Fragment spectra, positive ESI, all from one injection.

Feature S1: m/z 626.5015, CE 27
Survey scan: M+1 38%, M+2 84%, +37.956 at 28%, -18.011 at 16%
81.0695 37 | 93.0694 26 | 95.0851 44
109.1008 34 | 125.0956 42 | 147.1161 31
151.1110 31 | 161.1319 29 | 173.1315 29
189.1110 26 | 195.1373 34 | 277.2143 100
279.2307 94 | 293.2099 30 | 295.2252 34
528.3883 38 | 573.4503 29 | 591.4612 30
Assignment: Best ion formula, uncertain: C36H68NO7+. (p = 0.74). Retention time: 6.0 min.
Peak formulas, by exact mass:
591.4612 C36H63O6+ (loss of H2O + NH3)
573.4503 C36H61O5+ (loss of 2 H2O + NH3)
528.3883 C29H54NO7+ (loss of C7H14)
295.2252 C18H31O3+
293.2099 C18H29O3+
279.2307 C18H31O2+
277.2143 C18H29O2+
195.1373 C12H19O2+
189.1110 C9H17O4+
173.1315 C13H17+
161.1319 C12H17+
151.1110 C10H15O+
147.1161 C11H15+
125.0956 C8H13O+
109.1008 C8H13+
95.0851 C7H11+
93.0694 C7H9+
81.0695 C6H9+

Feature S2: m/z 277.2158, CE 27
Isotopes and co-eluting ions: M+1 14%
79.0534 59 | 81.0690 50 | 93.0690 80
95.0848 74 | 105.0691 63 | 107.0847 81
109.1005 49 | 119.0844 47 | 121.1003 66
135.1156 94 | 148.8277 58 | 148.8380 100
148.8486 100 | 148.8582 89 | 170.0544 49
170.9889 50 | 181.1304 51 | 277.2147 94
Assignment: Best ion formula, uncertain: C18H29O2+. Possibly formed in the source. (p = 0.77). Retention time: 6.4 min.
Peak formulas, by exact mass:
277.2147 C18H29O2+ (precursor)
135.1156 C10H15+ (loss of C8H14O2)
121.1003 C9H13+ (loss of C9H16O2)
119.0844 C9H11+ (loss of C9H18O2)
109.1005 C8H13+ (loss of C10H16O2)
107.0847 C8H11+ (loss of C10H18O2)
105.0691 C8H9+ (loss of C10H20O2)
95.0848 C7H11+ (loss of C11H18O2)
93.0690 C7H9+ (loss of C11H20O2)
81.0690 C6H9+ (loss of C12H20O2)
79.0534 C6H7+ (loss of C12H22O2)

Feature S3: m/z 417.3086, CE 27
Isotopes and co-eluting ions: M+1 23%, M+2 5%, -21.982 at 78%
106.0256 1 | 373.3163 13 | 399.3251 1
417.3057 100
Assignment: Best ion formula, uncertain: C23H42N2NaO3+. (p = 0.90). Retention time: 5.9 min.
Peak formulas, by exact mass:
417.3057 C23H42N2NaO3+ (precursor)
373.3163 C22H42N2NaO+ (loss of CO2)
106.0256 C4H5NNaO+

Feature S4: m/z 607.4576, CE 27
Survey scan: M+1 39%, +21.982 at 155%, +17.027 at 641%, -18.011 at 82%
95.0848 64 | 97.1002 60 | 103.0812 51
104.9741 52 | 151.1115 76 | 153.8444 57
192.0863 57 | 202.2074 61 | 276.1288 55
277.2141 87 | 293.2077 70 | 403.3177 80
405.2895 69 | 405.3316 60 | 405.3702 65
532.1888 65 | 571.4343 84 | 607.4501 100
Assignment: Best ion formula, uncertain: C36H63O7+. Retention time: 5.6 min.

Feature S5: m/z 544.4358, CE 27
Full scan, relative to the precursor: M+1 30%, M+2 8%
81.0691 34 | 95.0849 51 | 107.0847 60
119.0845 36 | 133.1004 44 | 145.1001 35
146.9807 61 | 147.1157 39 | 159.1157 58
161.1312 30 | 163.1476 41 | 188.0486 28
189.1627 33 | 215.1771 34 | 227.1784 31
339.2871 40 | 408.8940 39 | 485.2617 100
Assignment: Best ion formula, uncertain: C34H58NO4+. (p = 0.71). Retention time: 6.4 min.
Peak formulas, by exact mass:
339.2871 C21H39O3+
227.1784 C17H23+
189.1627 C14H21+
163.1476 C12H19+
161.1312 C12H17+
159.1157 C12H15+
147.1157 C11H15+
145.1001 C11H13+
133.1004 C10H13+
119.0845 C9H11+
107.0847 C8H11+
95.0849 C7H11+
81.0691 C6H9+
Ranked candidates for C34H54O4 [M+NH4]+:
Betulin diacetate, C=C(C)C1CCC2(COC(C)=O)CCC3(C)C(CCC4C5(C)CCC(OC(C)=O)C(C)(C)C5CCC43C)C12 32%
C=C(C)C1CCC2(C)CCC3(C)C(CCC4C5(C)CCC(OC(C)=O)C(C)(COC(C)=O)C5CCC43C)C12 5%
something else 63%

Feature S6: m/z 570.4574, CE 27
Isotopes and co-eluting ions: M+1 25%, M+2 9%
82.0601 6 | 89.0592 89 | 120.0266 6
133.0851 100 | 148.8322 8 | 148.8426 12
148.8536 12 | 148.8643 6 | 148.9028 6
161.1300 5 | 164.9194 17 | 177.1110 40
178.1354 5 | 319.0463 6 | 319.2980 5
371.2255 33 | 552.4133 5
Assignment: Best ion formula, uncertain: C29H64NO9+. The call may need more than this one scan. (p = 0.75). Retention time: 7.1 min.
Peak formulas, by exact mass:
371.2255 C16H35O9+ (loss of C13H29N)
177.1110 C8H17O4+
133.0851 C6H13O3+
89.0592 C4H9O2+

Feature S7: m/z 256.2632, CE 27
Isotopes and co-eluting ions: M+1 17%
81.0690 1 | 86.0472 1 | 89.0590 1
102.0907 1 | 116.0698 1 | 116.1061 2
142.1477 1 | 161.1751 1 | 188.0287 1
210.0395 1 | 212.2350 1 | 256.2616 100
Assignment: Ion formula C16H34NO+; adduct and structure open. Retention time: 5.1 min.

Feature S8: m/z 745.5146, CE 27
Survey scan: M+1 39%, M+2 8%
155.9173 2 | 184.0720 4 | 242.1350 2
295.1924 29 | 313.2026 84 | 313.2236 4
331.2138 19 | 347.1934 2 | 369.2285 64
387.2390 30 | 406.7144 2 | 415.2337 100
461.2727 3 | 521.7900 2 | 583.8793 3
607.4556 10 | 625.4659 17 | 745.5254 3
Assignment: Candidate ion formulas, none certain: C46H69N2O6+ (score 0.17, explains 84%). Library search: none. Retention time: 5.6 min.

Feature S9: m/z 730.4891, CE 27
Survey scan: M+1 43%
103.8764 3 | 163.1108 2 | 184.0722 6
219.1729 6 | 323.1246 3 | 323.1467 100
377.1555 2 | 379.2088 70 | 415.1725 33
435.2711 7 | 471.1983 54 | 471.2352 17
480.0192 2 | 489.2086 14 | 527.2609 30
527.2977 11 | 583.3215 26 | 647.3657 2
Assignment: Best ion formula, uncertain: C42H68NO9+. The call may need more than this one scan. (p = 0.65). Retention time: 6.1 min.
Peak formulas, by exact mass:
527.2977 C31H43O7+
489.2086 C26H33O9+
471.2352 C27H35O7+
435.2711 C25H39O6+
415.1725 C23H27O7+
379.2088 C21H31O6+
323.1467 C17H23O6+
219.1729 C15H23O+
Ranked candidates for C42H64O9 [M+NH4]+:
CCC(=O)OCC(CO)(COC(=O)CCc1cc(C(C)(C)C)c(O)c(C(C)(C)C)c1)COC(=O)CCc1cc(C(C)(C)C)c(O)c(C(C)(C)C)c1 (in silico) 7%
CC(C)(C)c1cc(CCC(=O)OCC(CO)(COCC2CO2)COC(=O)CCc2cc(C(C)(C)C)c(O)c(C(C)(C)C)c2)cc(C(C)(C)C)c1O (in silico) 5%
something else 88%

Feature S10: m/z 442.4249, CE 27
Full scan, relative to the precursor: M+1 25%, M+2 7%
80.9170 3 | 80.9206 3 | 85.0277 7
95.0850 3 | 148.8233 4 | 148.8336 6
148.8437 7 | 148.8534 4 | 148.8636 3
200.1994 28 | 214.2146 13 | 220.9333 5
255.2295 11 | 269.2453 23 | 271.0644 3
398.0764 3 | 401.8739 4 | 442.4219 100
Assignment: Candidate ion formulas, none certain: C27H56NO3+ (score 0.83, explains 49%). Top candidate: [M+H]+ of C27H55NO3. If C27H56NO3+: fragments: 269.2453 C17H33O2+, 255.2295 C16H31O2+, 214.2146 C13H28NO+, 200.1994 C12H26NO+, 95.0850 C7H11+, 85.0277 C4H5O2+. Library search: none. Retention time: 6.5 min.

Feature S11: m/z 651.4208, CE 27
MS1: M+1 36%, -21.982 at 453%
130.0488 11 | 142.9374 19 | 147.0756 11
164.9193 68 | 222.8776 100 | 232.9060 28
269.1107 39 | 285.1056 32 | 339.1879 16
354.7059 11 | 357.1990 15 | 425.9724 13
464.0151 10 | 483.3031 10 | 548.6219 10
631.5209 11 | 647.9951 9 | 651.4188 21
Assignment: Low-mass fragments fit 147.0756 C5H11N2O3+, 130.0488 C5H8NO3+. No confident formula. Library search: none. Retention time: 7.2 min.

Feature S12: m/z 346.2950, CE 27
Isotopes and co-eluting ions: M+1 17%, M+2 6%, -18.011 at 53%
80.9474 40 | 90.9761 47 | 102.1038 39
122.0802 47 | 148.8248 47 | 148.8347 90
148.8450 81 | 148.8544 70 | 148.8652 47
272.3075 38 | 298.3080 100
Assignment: Best ion formula, uncertain: C19H40NO4+. This ion alone may not settle the call. Retention time: 4.9 min.

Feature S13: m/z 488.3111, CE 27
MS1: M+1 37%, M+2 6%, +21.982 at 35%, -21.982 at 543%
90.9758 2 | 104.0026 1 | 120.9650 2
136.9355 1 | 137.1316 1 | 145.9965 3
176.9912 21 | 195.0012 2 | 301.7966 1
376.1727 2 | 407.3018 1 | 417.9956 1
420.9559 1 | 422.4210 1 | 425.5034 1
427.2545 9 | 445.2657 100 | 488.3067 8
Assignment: Probably LPE O-18:1, C23H48NO6P, as [M+Na]+. (p = 0.72). Retention time: 6.0 min.
Peak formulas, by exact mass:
488.3067 C23H48NNaO6P+ (precursor)
445.2657 C21H43NaO6P+ (loss of C2H5N)
427.2545 C21H41NaO5P+ (loss of C2H7NO)
176.9912 C3H7NaO5P+

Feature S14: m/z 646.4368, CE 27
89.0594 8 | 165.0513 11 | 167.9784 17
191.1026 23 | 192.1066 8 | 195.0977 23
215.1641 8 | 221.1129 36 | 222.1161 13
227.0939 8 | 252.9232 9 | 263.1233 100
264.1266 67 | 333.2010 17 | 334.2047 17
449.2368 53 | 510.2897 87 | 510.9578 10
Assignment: Low-mass fragments fit 89.0594 C4H9O2+. No confident formula. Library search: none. Retention time: 5.9 min.

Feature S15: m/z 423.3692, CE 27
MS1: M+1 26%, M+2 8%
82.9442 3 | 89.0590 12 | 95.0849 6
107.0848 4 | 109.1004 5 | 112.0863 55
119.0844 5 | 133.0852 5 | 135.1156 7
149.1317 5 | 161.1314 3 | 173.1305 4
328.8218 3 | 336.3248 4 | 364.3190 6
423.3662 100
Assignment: Candidate ion formulas, none certain: C24H47N4O2+ (score 0.80, explains 80%). Top candidate: [M+H]+ of C24H46N4O2. If C24H47N4O2+: assigned ions: 364.3190 C23H42NO2+, 336.3248 C22H42NO+, 161.1314 C12H17+, 149.1317 C11H17+, 135.1156 C10H15+, 119.0844 C9H11+, 112.0863 C5H10N3+, 109.1004 C8H13+, 107.0848 C8H11+, 95.0849 C7H11+. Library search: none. Retention time: 4.9 min.

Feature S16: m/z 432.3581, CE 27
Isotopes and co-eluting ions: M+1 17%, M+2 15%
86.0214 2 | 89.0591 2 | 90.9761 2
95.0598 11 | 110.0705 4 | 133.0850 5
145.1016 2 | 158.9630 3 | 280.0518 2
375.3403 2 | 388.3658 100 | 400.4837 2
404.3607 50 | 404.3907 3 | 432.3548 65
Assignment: Precursor loses CO to 404.3607, CO2 to 388.3658. Candidate ion formulas, none certain: C26H46N3O2+ (score 0.81, explains 62%). Top candidate: [M+H]+ of C26H45N3O2. If C26H46N3O2+: assigned ions: 404.3607 C25H46N3O+, 388.3658 C25H46N3+, 95.0598 C5H7N2+. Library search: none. Retention time: 6.8 min.

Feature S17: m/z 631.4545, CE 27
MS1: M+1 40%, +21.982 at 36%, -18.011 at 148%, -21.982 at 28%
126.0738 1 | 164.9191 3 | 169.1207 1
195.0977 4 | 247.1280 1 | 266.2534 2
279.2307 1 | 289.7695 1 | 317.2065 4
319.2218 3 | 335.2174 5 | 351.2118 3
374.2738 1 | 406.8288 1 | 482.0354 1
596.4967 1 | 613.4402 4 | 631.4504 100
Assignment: Precursor loses H2O to 613.4402. No confident formula. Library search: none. Retention time: 6.9 min.

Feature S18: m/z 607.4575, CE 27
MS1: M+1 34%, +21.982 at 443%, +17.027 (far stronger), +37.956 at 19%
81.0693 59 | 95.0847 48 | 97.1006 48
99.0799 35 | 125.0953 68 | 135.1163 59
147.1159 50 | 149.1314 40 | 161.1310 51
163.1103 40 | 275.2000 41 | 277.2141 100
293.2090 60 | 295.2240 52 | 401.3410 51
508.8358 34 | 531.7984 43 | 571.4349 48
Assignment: Best ion formula, uncertain: C36H63O7+. (p = 0.56). Retention time: 6.0 min.
Peak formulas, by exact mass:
571.4349 C36H59O5+ (loss of 2 H2O)
401.3410 C27H45O2+
295.2240 C18H31O3+
293.2090 C18H29O3+
277.2141 C18H29O2+
275.2000 C18H27O2+
163.1103 C11H15O+
161.1310 C12H17+
149.1314 C11H17+
147.1159 C11H15+
135.1163 C10H15+
125.0953 C8H13O+
99.0799 C6H11O+
97.1006 C7H13+
95.0847 C7H11+
81.0693 C6H9+
Ranked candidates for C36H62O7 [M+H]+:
Irpexan, CC(C)=CCCC(C)=CCCC(C)=CCCC(OC1OC(CO)C(O)C(O)C1O)C(C)(O)CCC=C(C)CCC=C(C)C 18%
CC(CCCC(C)(C)OC1OC(CO)C(O)C(O)C1O)C1CCC2(C)C3=C(CCC12C)C1(C)CCC(O)C(C)(C)C1CC3 3%
something else 79%

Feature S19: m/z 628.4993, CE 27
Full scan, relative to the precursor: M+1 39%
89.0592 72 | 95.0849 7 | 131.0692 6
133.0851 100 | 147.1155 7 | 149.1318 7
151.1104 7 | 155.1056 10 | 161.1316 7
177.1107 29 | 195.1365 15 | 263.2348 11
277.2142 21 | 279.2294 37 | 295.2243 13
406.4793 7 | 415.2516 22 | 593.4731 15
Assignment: Ion C32H70NO10+, likely [M+NH4]+ of C32H66O10; structure open. (p = 0.72). Retention time: 5.8 min.
Peak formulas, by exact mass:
415.2516 C18H39O10+
295.2243 C18H31O3+
279.2294 C18H31O2+
277.2142 C18H29O2+
263.2348 C18H31O+
195.1365 C12H19O2+
177.1107 C8H17O4+
161.1316 C12H17+
155.1056 C9H15O2+
151.1104 C10H15O+
149.1318 C11H17+
147.1155 C11H15+
133.0851 C6H13O3+
131.0692 C6H11O3+
95.0849 C7H11+
89.0592 C4H9O2+
Ranked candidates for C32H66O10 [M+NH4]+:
CCCCCCCCCCCCCCOCCOCCOCCOCCOCCOCCOCCOCCOCCO 35%
something else 65%

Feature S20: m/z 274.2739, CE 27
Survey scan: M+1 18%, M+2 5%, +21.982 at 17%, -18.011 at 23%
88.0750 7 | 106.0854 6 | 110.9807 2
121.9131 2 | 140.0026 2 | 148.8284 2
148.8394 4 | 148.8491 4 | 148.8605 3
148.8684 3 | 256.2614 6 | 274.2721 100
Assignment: Ion formula C16H36NO2+; adduct and structure open. Retention time: 6.8 min.

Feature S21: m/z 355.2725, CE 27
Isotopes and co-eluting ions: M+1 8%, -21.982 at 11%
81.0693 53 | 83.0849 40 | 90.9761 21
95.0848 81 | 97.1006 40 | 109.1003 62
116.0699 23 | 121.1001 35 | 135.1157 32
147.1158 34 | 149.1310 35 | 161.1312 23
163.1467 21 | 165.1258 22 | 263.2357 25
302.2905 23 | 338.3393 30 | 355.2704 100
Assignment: Low-mass fragments fit 163.1467 C12H19+, 161.1312 C12H17+, 149.1310 C11H17+, 147.1158 C11H15+, 135.1157 C10H15+, 121.1001 C9H13+, 116.0699 C5H10NO2+, 109.1003 C8H13+, 97.1006 C7H13+, 95.0848 C7H11+, 83.0849 C6H11+, 81.0693 C6H9+. Candidate ion formulas, none certain: C21H36N2NaO+ (score 0.10, explains 78%). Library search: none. Retention time: 5.6 min.

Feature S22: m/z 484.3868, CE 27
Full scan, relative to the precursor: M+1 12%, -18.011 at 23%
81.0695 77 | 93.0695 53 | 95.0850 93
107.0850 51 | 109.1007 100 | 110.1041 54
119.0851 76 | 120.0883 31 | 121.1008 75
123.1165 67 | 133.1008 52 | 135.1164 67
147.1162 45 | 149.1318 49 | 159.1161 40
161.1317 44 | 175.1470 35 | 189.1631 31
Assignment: Ion C32H51O3+, likely [M+H]+ of C32H50O3; structure open. The selected precursor is its M+1 isotope peak. (p = 0.85). Retention time: 6.0 min.

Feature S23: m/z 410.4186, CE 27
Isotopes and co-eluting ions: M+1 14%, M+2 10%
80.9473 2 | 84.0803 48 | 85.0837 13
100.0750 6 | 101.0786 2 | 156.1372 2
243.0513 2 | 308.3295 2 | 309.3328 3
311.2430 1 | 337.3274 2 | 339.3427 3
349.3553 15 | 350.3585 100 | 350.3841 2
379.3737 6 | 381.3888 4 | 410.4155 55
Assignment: Ion formula C26H53N2O+; adduct and structure open. The selected precursor is its M+1 isotope peak. Retention time: 6.3 min.

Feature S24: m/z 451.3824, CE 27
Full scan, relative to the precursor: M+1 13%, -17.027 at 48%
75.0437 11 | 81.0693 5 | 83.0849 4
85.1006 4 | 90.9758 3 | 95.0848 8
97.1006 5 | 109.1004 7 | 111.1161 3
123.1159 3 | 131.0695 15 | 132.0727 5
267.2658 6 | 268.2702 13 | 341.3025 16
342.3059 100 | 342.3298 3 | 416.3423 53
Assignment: Ion formula C24H52NO6+; adduct and structure open. The selected precursor is its M+1 isotope peak. Retention time: 6.9 min.

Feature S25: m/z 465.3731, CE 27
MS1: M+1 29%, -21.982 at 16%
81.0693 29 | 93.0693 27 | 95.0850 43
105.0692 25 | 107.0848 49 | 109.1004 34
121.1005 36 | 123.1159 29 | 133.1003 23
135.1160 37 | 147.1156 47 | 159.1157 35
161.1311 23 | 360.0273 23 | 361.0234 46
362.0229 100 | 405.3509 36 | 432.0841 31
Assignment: Best ion formula, uncertain: C32H49O2+. (p = 0.67). Retention time: 6.0 min.
Peak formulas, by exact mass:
405.3509 C30H45+ (loss of C2H4O2)
161.1311 C12H17+
159.1157 C12H15+
147.1156 C11H15+
135.1160 C10H15+
133.1003 C10H13+
123.1159 C9H15+
121.1005 C9H13+
109.1004 C8H13+
107.0848 C8H11+
105.0692 C8H9+
95.0850 C7H11+
93.0693 C7H9+
81.0693 C6H9+

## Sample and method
Source: Helicoverpa armigera
Instrument: Thermo Fusion Tribrid Orbitrap
Study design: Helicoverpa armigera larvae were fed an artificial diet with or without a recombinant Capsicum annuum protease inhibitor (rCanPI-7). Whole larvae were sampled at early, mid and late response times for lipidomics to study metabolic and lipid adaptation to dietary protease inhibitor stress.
This injection: time: late response (48 h); medium: artificial diet; treatment: artificial diet (control); material: whole larvae; method: positive mode
Project: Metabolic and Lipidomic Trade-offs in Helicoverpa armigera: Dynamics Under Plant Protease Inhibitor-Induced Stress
